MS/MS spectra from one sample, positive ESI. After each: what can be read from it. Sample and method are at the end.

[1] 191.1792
69.0704 (158) [C5H9+ loss of C9H14] 83.0860 (72) [C6H11+ loss of C8H12] 93.0703 (209) [C7H9+ loss of C7H14] 95.0855 (525) [C7H11+ loss of C7H12] 97.1013 (52) [C7H13+ loss of C7H10] 107.0855 (279) [C8H11+ loss of C6H12] 109.1011 (245) [C8H13+ loss of C6H10] 121.1011 (633) [C9H13+ loss of C5H10] 123.1173 (39) [C9H15+ loss of C5H8] 134.0963 (72) 135.1167 (519) [C10H15+ loss of C4H8] 136.1202 (48) 148.1120 (745) 149.1162 (42) 149.1329 (76) [C11H17+ loss of C3H6] 150.0261 (37) 174.1273 (52) 191.1799 (999) [C14H23+ precursor]
Assignment: Composition C14H23+; not identified further. Estimated probability 1.00. Observed at 7.7 min.

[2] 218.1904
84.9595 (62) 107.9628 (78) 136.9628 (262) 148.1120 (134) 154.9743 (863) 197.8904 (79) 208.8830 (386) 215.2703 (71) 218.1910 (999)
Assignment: Likely inorganic or metal-containing ion. A better scan would help confirm this. Estimated probability 0.78. Observed at 12.0 min.

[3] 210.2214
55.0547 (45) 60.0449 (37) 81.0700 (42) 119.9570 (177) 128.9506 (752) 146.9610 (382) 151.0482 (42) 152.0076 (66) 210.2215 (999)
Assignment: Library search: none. No confident formula. Low-mass fragments fit 81.0700 C6H9+, 55.0547 C4H7+. Observed at 8.6 min.

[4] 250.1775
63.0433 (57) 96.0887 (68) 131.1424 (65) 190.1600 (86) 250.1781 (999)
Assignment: Best ion formula, uncertain: C13H25NNaO2+. This ion alone may not settle the call. Observed at 8.3 min.

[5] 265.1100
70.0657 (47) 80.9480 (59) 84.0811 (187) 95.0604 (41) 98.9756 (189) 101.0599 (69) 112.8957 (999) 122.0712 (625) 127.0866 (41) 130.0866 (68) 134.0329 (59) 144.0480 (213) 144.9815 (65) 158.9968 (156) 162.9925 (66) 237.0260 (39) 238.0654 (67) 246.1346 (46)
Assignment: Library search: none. No confident formula. Low-mass fragments fit 122.0712 C6H8N3+, 101.0599 C5H9O2+, 84.0811 C5H10N+. Commonly read as 84.0811 (lysine or pipecolate immonium), though other structures fit. Observed at 0.3 min.

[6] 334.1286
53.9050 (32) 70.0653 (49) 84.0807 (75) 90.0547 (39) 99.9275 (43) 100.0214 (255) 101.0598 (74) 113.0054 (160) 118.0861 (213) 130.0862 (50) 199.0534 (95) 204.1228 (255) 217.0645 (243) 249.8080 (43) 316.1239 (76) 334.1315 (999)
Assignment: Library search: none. No confident formula. Low-mass fragments fit 130.0862 C6H12NO2+, 118.0861 C5H12NO2+, 101.0598 C5H9O2+, 90.0547 C3H8NO2+, 84.0807 C5H10N+, 70.0653 C4H8N+. Commonly read as 84.0807 (lysine or pipecolate immonium), 70.0653 (proline immonium), though other structures fit. Observed at 0.5 min.

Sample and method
Source: Rattus
MS platform: Q Exactive
Study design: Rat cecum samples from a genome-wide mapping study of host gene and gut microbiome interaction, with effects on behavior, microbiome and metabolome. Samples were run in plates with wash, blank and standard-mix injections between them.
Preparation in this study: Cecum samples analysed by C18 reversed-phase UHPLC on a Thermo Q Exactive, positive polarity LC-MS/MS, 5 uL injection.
Material: cecum
Method: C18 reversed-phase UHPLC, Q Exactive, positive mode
Study: SEED - Rat Cecum
Keywords: SEED, CMI, rat, cecum
MassIVE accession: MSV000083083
